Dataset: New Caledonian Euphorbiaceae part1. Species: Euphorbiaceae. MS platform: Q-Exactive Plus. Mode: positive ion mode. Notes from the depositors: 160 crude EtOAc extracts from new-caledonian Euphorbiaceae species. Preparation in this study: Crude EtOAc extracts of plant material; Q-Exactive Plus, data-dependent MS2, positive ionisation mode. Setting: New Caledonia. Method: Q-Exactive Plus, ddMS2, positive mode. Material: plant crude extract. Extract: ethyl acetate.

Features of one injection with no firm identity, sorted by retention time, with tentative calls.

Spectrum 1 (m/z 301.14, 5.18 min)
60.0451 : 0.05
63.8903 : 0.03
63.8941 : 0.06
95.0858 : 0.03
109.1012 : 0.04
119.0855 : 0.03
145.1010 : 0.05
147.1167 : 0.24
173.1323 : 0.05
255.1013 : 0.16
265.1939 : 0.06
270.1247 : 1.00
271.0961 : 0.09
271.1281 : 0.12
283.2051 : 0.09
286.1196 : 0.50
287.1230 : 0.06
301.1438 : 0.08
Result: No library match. Formula: undetermined. Low-mass fragments fit 173.1323 C13H17+, 147.1167 C11H15+, 145.1010 C11H13+.

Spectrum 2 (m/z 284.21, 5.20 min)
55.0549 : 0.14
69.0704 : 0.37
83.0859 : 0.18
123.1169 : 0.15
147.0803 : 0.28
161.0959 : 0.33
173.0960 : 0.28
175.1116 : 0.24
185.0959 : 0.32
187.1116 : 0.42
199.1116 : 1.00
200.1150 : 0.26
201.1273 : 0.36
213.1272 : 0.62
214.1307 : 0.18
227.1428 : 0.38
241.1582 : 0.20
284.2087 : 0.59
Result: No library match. Formula: undetermined. Low-mass fragments fit 123.1169 C9H15+, 83.0859 C6H11+, 69.0704 C5H9+, 55.0549 C4H7+.

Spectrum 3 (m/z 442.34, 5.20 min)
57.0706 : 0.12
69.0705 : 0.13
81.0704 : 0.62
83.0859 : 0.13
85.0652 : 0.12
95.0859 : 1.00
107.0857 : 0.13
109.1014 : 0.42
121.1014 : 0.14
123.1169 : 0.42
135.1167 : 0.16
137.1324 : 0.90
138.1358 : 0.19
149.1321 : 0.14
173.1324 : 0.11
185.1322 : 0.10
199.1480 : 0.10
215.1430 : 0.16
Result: C29H45O3+; most likely C29H44O3 as [M+H]+. No structure assigned. What was isolated is the M+1 isotope of that ion.

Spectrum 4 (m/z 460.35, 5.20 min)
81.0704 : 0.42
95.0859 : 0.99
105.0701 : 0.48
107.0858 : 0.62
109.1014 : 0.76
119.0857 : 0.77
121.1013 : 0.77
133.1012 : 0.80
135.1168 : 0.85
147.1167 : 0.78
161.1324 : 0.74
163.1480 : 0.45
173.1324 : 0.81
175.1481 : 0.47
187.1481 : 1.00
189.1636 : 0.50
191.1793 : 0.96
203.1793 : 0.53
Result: C29H47O4+; most likely C29H46O4 as [M+H]+. No structure assigned. Likely class: Prenol lipids. What was isolated is the M+1 isotope of that ion.

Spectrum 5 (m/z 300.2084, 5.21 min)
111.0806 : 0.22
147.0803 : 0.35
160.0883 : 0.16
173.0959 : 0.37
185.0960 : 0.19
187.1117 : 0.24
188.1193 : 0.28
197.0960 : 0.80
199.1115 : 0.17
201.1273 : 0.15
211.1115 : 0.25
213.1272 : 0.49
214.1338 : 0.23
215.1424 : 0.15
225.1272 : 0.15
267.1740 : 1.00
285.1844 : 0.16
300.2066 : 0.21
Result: Probably not a sample metabolite as such: calcium adduct ion, CaC14H32N2O2+.

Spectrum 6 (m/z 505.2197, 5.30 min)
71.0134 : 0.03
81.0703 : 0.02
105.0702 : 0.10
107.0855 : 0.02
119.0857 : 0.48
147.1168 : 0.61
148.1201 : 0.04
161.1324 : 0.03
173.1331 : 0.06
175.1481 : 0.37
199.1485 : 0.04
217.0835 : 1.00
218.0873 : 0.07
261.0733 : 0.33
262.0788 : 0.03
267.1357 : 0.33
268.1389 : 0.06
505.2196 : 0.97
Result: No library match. Formula: undetermined. Low-mass fragments fit 173.1331 C13H17+, 147.1168 C11H15+, 119.0857 C9H11+, 105.0702 C8H9+.

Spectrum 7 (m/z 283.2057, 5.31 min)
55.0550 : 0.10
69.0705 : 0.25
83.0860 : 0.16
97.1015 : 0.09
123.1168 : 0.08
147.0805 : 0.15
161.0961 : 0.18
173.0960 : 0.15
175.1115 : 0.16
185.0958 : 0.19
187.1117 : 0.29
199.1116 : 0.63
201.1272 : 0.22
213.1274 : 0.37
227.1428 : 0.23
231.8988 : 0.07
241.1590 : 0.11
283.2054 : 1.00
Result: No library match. Formula: undetermined. Low-mass fragments fit 123.1168 C9H15+, 97.1015 C7H13+, 83.0860 C6H11+, 69.0705 C5H9+, 55.0550 C4H7+.

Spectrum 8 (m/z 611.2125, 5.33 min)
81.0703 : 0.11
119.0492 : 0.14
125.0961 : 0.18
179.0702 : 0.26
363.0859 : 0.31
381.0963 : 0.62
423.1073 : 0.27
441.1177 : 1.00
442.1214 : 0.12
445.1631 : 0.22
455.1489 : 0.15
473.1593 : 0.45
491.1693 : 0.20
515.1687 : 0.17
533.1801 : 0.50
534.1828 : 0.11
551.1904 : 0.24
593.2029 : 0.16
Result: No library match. Formula: undetermined. Low-mass fragments fit 125.0961 C8H13O+, 81.0703 C6H9+.
